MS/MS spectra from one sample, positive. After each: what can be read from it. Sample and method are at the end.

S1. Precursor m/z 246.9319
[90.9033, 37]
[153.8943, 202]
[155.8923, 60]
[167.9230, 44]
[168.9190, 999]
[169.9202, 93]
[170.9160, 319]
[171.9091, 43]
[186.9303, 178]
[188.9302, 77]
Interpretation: Likely inorganic or metal-containing ion. (p = 0.80). It comes off at 4.3 min.

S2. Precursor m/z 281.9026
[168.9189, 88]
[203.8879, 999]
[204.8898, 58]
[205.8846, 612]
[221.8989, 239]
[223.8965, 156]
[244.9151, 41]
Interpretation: Likely inorganic or metal-containing ion. (p = 0.80). It comes off at 4.4 min.

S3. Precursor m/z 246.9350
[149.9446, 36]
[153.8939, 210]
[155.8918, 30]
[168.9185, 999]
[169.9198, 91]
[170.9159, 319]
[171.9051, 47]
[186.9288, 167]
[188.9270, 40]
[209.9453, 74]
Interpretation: Likely inorganic or metal-containing ion. (p = 0.80). It comes off at 4.4 min.

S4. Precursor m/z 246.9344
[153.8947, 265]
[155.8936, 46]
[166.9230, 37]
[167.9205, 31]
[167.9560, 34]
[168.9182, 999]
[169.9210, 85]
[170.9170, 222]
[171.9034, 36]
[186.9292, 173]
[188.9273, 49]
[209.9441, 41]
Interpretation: Likely inorganic or metal-containing ion. (p = 0.80). It comes off at 4.5 min.

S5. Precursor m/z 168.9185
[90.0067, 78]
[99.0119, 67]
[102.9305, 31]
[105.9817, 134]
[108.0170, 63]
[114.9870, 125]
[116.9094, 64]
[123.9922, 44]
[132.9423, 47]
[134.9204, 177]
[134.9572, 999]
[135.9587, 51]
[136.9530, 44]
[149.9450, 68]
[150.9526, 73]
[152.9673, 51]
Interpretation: Likely inorganic or metal-containing ion. (p = 0.80). It comes off at 4.6 min.

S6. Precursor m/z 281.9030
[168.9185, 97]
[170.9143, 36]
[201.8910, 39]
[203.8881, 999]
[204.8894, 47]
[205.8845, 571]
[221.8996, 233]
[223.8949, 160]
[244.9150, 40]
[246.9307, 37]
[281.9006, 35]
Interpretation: Likely inorganic or metal-containing ion. (p = 0.80). It comes off at 4.6 min.

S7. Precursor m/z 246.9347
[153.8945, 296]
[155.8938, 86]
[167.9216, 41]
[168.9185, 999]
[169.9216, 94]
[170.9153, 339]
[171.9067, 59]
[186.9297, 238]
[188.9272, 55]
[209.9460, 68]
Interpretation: Likely inorganic or metal-containing ion. (p = 0.80). It comes off at 4.7 min.

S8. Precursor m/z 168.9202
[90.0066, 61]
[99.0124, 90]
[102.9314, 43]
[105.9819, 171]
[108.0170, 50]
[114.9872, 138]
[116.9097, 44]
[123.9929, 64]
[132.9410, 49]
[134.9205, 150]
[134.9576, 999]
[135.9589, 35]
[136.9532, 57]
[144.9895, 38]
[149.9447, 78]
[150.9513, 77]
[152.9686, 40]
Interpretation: Likely inorganic or metal-containing ion. (p = 0.80). It comes off at 4.8 min.

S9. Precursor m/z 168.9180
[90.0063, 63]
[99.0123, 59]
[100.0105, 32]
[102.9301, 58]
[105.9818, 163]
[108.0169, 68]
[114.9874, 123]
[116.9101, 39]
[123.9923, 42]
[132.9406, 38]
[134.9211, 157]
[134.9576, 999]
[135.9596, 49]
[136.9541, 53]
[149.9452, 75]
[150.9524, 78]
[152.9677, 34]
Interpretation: Likely inorganic or metal-containing ion. (p = 0.80). It comes off at 4.9 min.

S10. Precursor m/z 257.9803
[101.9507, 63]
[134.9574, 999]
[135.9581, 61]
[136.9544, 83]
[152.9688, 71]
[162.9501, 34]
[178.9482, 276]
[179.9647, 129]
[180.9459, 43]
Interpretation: Likely inorganic or metal-containing ion. (p = 0.80). It comes off at 5.0 min.

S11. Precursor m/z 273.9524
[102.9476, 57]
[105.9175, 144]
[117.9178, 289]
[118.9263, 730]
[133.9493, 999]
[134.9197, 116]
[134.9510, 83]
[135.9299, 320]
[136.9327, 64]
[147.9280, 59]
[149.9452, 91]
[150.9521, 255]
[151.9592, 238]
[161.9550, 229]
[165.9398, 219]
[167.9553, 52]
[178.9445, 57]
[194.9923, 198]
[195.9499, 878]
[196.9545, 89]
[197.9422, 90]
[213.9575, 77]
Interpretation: Likely inorganic or metal-containing ion. (p = 0.80). It comes off at 5.1 min.

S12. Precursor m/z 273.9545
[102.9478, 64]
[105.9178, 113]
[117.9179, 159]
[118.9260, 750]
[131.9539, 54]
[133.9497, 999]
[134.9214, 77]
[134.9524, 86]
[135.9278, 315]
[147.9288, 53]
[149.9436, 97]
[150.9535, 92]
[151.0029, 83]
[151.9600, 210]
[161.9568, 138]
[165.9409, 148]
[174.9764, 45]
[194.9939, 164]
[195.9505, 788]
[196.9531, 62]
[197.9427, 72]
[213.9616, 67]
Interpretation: Likely inorganic or metal-containing ion. (p = 0.80). It comes off at 5.3 min.

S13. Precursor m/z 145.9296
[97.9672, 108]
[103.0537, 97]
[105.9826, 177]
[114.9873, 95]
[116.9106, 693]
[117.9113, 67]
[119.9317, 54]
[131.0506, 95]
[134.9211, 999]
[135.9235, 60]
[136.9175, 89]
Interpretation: Likely inorganic or metal-containing ion. (p = 0.80). It comes off at 5.9 min.

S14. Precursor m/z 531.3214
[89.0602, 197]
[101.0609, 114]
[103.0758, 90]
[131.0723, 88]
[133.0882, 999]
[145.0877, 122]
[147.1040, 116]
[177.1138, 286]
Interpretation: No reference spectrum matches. Tentative formulas, best first: C27H47O10+ (score 0.30, explains 100%). Fragments with one fitting formula: 89.0602 C4H9O2+. Often a marker: 89.0602 (polyethylene glycol unit); isomers are possible. It comes off at 7.0 min.

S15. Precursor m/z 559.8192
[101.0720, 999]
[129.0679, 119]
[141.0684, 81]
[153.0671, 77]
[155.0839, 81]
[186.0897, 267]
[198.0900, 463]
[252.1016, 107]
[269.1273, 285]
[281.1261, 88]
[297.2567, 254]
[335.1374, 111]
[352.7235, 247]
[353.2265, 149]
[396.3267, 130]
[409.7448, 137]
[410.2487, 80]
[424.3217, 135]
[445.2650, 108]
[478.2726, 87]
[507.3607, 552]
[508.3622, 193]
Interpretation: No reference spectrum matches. No confident formula. Fragments with one fitting formula: 101.0720 C4H9N2O+. It comes off at 11.9 min.

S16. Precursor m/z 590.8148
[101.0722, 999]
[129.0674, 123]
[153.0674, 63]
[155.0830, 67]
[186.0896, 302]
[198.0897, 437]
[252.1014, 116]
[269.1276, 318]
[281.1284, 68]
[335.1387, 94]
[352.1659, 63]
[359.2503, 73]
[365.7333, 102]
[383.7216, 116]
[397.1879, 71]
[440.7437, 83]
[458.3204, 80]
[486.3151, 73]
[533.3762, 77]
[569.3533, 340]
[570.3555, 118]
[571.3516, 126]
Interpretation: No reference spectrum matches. No confident formula. Fragments with one fitting formula: 101.0722 C4H9N2O+. It comes off at 12.9 min.

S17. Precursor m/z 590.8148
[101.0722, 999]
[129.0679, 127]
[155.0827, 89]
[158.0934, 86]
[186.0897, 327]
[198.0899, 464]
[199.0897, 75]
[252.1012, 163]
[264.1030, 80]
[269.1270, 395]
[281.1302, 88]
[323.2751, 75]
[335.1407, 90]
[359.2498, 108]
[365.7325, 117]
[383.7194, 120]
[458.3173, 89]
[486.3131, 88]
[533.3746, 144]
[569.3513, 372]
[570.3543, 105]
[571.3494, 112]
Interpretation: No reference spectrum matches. No confident formula. Fragments with one fitting formula: 101.0722 C4H9N2O+. It comes off at 13.1 min.

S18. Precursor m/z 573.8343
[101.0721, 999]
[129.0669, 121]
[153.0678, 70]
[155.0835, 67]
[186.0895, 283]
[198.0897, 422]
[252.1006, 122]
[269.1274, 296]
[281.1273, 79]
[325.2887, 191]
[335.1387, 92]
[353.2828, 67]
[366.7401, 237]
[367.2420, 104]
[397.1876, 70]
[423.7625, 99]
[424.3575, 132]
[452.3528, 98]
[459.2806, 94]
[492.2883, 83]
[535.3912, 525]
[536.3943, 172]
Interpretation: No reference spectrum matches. No confident formula. Fragments with one fitting formula: 101.0721 C4H9N2O+. It comes off at 13.3 min.

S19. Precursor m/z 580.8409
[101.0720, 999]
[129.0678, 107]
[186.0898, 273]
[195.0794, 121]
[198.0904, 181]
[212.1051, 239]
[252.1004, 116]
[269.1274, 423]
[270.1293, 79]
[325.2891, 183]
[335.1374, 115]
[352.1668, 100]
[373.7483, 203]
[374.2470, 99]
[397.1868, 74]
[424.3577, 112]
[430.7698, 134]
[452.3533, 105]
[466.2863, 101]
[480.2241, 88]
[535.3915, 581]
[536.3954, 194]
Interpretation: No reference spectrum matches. No confident formula. Fragments with one fitting formula: 101.0720 C4H9N2O+. It comes off at 13.5 min.

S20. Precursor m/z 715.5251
[89.0612, 62] C4H9O2+
[102.0692, 264]
[115.0768, 67] C6H11O2+
[117.0921, 999] C6H13O2+
[124.0825, 448]
[133.0878, 742]
[144.0786, 96]
[146.0953, 297]
[155.1004, 317]
[166.0930, 208]
[168.1103, 157]
[175.1005, 89]
[175.1348, 538] C9H19O3+
[177.1140, 626]
[188.1053, 187]
[199.1260, 353]
[221.1402, 253]
[232.1329, 96]
[233.1769, 194] C12H25O4+
[243.1519, 94]
[254.1443, 80]
[713.4610, 60]
Interpretation: Ion formula probably C36H75O13+. (p = 0.58). It comes off at 16.3 min.

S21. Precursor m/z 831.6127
[102.0678, 60]
[111.1177, 52] C8H15+
[115.0752, 111] C6H11O2+
[117.0922, 999] C6H13O2+
[124.0810, 127]
[125.1348, 68] C9H17+
[133.0877, 396]
[144.0783, 100]
[146.0953, 138]
[155.1001, 195]
[166.0921, 144]
[168.1127, 93]
[175.1357, 492] C9H19O3+
[177.1138, 400]
[188.1056, 157]
[199.1242, 92]
[210.1149, 94]
[221.1385, 210]
[232.1310, 180]
[233.1789, 229] C12H25O4+
[254.1454, 133]
[276.1594, 61]
Interpretation: Ion formula probably C42H87O15+. Class: Organooxygen compounds. (p = 0.79). It comes off at 16.5 min.

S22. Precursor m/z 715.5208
[102.0688, 234]
[111.1190, 84] C8H15+
[115.0760, 128] C6H11O2+
[117.0919, 999] C6H13O2+
[124.0828, 430]
[131.0721, 114]
[133.0876, 989]
[134.0918, 106]
[144.0785, 164]
[146.0959, 214]
[155.1019, 467]
[166.0910, 182]
[168.1113, 85]
[175.0979, 122] C8H15O4+
[175.1349, 448] C9H19O3+
[177.1135, 898]
[188.1038, 178]
[199.1262, 262]
[221.1402, 247]
[233.1772, 175] C12H25O4+
[243.1538, 116]
[265.1668, 139] C12H25O6+
Interpretation: Ion formula probably C36H75O13+. (p = 0.58). It comes off at 16.5 min.

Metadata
Species: Nostoc calcicola
Acquired on: impact
Preparation in this study: Cyanobacterial extracts fractionated by activity-guided chromatography; bioactive fractions analysed by LC-HRMS/MS (Bruker impact QTOF) and GNPS dereplication.
This injection: fraction: BA7
Study: Fractionation of strain 142 and 5
